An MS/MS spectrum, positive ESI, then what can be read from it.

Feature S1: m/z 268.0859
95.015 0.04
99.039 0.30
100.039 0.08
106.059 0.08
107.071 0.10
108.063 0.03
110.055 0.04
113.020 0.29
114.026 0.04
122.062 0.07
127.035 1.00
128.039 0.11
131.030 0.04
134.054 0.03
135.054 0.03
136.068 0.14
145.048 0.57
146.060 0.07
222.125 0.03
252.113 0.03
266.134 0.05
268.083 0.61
Small ions: 107.071 C4H11O3+, 100.039 C4H6NO2+. Elutes at 2.0 min.

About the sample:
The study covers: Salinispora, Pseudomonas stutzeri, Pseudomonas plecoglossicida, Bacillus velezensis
Mass spectrometer: micrOTOF-Q II
Preparation in this study: Cultivation in A1 liquid medium, ethyl acetate extraction, LC-MS on micrOTOF-Q II.
Medium: A1 liquid medium
Extract: ethyl acetate
Material: culture extract
Project: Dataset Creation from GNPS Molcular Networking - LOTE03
Keywords: Marine, Bacteria
Accession: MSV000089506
